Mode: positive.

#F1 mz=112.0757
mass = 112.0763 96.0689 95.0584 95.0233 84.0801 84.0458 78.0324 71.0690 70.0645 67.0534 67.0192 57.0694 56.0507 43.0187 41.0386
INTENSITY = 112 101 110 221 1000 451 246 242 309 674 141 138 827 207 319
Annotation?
Ion C6H10NO+, likely [M+H]+ of C6H9NO; structure open. This scan alone may not settle the call. tR 47.7 min.
Annotated peaks: 112.0763 = precursor | 84.0801 = C5H10N+ loss of CO | 70.0645 = C4H8N+ loss of C2H2O | 67.0534 = C5H7+ loss of CH3NO | 57.0694 = C4H9+ loss of C2HNO | 43.0187 = C2H3O+ loss of C4H7N | 41.0386 = C3H5+ loss of C3H5NO
Structure candidates for C6H9NO [M+H]+, most likely first: 0.29 2,3,4,5-tetrahydropyridine-6-carbaldehyde, O=CC1=NCCCC1 | 0.07 1,2,3,4-tetrahydropyridine-5-carbaldehyde, O=CC1=CNCCC1 | 0.64 none of these

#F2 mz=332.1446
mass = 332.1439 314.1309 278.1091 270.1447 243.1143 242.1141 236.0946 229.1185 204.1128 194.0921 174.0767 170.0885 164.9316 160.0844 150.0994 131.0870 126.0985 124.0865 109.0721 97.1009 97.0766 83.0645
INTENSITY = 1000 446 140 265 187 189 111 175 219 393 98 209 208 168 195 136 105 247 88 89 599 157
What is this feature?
Tentative composition C13H22N3O7+. tR 47.8 min.
Annotated peaks: 332.1439 = precursor | 270.1447 = C12H20N3O4+ loss of CH2O3 | 242.1141 = C10H16N3O4+ loss of C3H6O3 | 229.1185 = C10H17N2O4+ | 204.1128 = C11H14N3O+ | 194.0921 = C9H12N3O2+ | 174.0767 = C7H12NO4+ | 124.0865 = C6H10N3+ | 97.1009 = C7H13+ | 97.0766 = C5H9N2+

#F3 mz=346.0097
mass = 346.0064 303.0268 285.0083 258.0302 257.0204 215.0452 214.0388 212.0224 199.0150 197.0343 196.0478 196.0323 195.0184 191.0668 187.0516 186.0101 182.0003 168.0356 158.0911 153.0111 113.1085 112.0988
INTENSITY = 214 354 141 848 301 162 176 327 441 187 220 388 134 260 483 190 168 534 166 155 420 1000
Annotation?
Unknown. tR 47.5 min.

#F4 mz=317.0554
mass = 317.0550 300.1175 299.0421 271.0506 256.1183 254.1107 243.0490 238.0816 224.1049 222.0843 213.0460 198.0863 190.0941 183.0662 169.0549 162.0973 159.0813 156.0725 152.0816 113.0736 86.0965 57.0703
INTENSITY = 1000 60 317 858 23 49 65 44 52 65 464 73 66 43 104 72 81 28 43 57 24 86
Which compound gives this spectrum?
Candidate ion formulas, none certain: C10H13N4O6S+ 0.13. Precursor loses CH2O2 to 271.0506. Fragments with one fitting formula: 57.0703 C4H9+. tR 47.8 min.

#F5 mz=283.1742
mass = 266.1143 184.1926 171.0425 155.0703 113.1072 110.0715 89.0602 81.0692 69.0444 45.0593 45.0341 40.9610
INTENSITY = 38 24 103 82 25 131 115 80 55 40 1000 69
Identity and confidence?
Likely Hexaethylene glycol, OCCOCCOCCOCCOCCOCCO (C12H26O7, [M+H]+). This scan alone may not settle the call. tR 47.7 min.
Annotated peaks: 155.0703 = C8H11O3+ | 89.0602 = C4H9O2+ from *CCOCCO | 81.0692 = C6H9+ | 45.0341 = C2H5O+
Structure candidates for C12H26O7 [M+H]+, most likely first: 0.89 Hexaethylene glycol, OCCOCCOCCOCCOCCOCCO | 0.11 none of these

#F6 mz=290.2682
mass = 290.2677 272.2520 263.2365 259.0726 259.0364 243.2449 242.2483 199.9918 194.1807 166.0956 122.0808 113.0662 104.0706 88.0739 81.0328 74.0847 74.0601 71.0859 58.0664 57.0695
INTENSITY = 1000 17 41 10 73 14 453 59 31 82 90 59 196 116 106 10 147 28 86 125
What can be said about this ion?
Ion C16H36NO3+, likely [M+H]+ of C16H35NO3; structure open. tR 47.8 min.
Annotated peaks: 290.2677 = precursor | 242.2483 = C15H32NO+ loss of CH4O2 | 122.0808 = C4H12NO3+ | 104.0706 = C4H10NO2+ | 81.0328 = C5H5O+ | 74.0601 = C3H8NO+ | 71.0859 = C5H11+ | 57.0695 = C4H9+

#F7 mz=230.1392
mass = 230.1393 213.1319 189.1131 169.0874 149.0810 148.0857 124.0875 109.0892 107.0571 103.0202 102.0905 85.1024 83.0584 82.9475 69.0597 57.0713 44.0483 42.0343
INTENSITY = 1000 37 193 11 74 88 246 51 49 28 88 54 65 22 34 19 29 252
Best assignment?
The ion is C12H16N5+. Class: Diazines. This scan alone may not settle the call. tR 47.8 min.
Annotated peaks: 230.1393 = precursor | 189.1131 = C10H13N4+ loss of C2H3N | 149.0810 = C7H9N4+ loss of C5H7N | 148.0857 = C8H10N3+ loss of C4H6N2 | 124.0875 = C6H10N3+ | 42.0343 = C2H4N+

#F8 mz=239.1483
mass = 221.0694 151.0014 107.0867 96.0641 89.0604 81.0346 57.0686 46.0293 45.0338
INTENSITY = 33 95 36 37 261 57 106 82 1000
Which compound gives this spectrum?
Tentatively pentaethylene glycol, OCCOCCOCCOCCOCCO (C10H22O6, [M+H]+). tR 47.8 min.
Annotated peaks: 89.0604 = C4H9O2+ | 45.0338 = C2H5O+
Structure candidates for C10H22O6 [M+H]+, most likely first: 0.57 pentaethylene glycol, OCCOCCOCCOCCOCCO | 0.43 none of these

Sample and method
Source: Homo sapiens
Instrument: 6545 Q-TOF LC/MS
Dose: 15 uL injection
Title: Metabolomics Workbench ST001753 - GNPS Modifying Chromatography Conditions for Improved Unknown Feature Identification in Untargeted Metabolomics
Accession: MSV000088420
